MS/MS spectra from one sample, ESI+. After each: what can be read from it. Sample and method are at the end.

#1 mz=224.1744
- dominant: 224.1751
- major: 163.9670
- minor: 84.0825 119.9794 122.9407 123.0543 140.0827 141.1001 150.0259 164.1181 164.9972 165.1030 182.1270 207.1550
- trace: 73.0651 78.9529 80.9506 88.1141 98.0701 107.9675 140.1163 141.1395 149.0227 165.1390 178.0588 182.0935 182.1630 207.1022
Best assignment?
Mass differences fit C3H6 to 182.1270. Small ions: 165.1390 C10H17N2+, 164.1181 C9H14N3+, 141.1395 C8H17N2+. Retention time: 870 s.

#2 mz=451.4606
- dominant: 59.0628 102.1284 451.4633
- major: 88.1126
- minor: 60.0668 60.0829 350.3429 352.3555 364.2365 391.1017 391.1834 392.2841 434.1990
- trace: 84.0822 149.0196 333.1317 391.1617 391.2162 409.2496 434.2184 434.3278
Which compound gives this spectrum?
Small ions: 102.1284 C6H16N+, 88.1126 C5H14N+. Retention time: 1014 s.

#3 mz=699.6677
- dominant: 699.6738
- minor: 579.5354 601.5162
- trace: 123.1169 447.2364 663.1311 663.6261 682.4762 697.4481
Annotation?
Reads as inorganic or metal-containing ion. Retention time: 821 s.

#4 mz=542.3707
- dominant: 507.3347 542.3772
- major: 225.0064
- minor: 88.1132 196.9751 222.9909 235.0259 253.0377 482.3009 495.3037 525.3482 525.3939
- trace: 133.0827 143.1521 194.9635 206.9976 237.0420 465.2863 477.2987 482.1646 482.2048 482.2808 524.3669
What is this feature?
Mass differences fit NH3 to 525.3482, H2O + NH3 to 507.3347. Small ions: 88.1132 C5H14N+. Ranked ion formulas (unconfirmed): C26H56NO8S+ 0.18. Retention time: 923 s.

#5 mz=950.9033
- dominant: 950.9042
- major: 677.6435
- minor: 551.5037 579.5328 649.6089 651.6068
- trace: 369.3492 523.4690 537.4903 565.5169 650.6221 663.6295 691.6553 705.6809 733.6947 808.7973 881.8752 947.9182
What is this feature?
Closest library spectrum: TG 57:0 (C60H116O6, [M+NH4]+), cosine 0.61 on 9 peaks; too weak to name it. Retention time: 702 s.

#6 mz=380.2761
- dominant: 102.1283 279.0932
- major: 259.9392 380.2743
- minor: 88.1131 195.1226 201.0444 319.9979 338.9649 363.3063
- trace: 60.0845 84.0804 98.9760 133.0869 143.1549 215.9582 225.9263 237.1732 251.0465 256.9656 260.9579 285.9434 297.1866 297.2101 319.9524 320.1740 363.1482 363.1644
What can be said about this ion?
Small ions: 102.1283 C6H16N+, 88.1131 C5H14N+. Retention time: 1027 s.

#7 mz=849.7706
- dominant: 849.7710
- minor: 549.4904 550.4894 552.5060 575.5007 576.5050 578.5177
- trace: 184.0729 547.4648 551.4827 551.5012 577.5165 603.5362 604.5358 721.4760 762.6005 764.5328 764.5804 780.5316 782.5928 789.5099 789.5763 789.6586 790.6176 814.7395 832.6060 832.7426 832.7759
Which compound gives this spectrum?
Ion formula C53H102NO6+; adduct and structure open. The selected precursor is its M+1 isotope peak. Retention time: 816 s.

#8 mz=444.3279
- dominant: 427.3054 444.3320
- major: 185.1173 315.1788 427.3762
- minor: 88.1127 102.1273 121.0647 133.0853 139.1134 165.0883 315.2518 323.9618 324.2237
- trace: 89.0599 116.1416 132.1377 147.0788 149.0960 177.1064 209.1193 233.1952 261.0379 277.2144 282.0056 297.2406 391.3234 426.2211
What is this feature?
Small ions: 132.1377 C7H18NO+, 102.1273 C6H16N+, 88.1127 C5H14N+. Retention time: 797 s.

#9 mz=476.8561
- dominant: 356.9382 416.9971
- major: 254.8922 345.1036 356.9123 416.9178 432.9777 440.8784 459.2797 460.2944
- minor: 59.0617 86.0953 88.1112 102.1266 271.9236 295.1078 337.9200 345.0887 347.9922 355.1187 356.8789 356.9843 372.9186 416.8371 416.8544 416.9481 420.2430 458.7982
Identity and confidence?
Mass differences fit C2H4O2 to 416.8371. Small ions: 88.1112 C5H14N+. Retention time: 907 s.

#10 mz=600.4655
- dominant: 600.4664 [C30H66NO10+ (precursor)]
- minor: 383.3151 415.2524 [C18H39O10+]
- trace: 88.1124 89.0607 [C4H9O2+] 133.0864 [C6H13O3+] 135.0625 177.1121 [C8H17O4+] 209.0806 [C11H13O4+] 221.0825 221.1380 [C10H21O5+] 266.9973 283.1034 [C10H19O9+] 327.2000 [C14H31O8+] 355.0731 355.2871 371.2216 439.3792 [C27H51O4+] 505.1538 518.3266 565.5170 583.4429 [C30H63O10+ (loss of NH3)]
Best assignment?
[M+NH4]+ of C30H62O10; a weak lead is Polidocanol, CCCCCCCCCCCCOCCOCCOCCOCCOCCOCCOCCOCCOCCO or something close to it. Likely class: Organooxygen compounds. Retention time: 967 s.
Ranked candidates for C30H62O10 [M+NH4]+: 0.62 Polidocanol, CCCCCCCCCCCCOCCOCCOCCOCCOCCOCCOCCOCCOCCO | 0.04 CCCCCCCCCCC(C)OCCOCCOCCOCCOCCOCCOCCOCCOCCO (in silico) | 0.34 something else

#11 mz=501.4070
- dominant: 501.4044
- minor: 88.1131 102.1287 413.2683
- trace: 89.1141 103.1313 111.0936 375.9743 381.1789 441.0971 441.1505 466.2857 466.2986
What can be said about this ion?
Small ions: 102.1287 C6H16N+, 88.1131 C5H14N+. Retention time: 747 s.

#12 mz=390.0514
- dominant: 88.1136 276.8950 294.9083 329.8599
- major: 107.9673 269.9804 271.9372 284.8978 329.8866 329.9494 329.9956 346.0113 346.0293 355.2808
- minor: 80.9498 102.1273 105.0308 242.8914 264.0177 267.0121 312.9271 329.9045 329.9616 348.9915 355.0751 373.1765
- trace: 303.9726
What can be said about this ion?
Best ion formula, uncertain: C17H14Cl2N5O2+. Retention time: 1025 s.

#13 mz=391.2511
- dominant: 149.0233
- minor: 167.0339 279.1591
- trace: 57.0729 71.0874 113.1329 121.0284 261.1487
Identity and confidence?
Ranked ion formulas (unconfirmed): C20H39O5S+ 0.18. Retention time: 949 s.

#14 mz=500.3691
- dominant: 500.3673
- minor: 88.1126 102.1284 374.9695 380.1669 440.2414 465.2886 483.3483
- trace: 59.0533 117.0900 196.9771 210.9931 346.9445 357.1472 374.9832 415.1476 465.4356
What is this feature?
Small ions: 102.1284 C6H16N+, 88.1126 C5H14N+. Retention time: 1037 s.

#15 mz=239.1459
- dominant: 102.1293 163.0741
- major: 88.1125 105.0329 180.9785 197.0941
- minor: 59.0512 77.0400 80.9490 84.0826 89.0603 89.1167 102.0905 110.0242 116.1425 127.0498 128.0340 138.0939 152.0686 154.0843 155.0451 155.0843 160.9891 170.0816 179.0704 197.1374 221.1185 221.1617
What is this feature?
No annotation. Retention time: 938 s.

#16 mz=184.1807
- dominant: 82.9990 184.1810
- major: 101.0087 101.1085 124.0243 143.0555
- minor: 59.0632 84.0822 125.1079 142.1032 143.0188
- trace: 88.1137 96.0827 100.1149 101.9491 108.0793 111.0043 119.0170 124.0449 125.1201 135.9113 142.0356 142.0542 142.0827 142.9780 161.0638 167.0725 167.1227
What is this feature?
Best ion formula, uncertain: C10H22N3+. The call may need more than this one scan. Retention time: 1114 s.

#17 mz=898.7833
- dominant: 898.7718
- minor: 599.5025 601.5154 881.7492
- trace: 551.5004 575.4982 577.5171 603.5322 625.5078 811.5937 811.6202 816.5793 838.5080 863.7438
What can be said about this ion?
Ion formula C57H104NO6+; adduct and structure open. Retention time: 814 s.

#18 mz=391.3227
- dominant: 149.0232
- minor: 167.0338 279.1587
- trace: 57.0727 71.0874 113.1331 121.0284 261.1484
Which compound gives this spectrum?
C25H43O3+; most likely C25H42O3 as [M+H]+. No structure assigned. Retention time: 778 s.

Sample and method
Run type: pooled QC
Title: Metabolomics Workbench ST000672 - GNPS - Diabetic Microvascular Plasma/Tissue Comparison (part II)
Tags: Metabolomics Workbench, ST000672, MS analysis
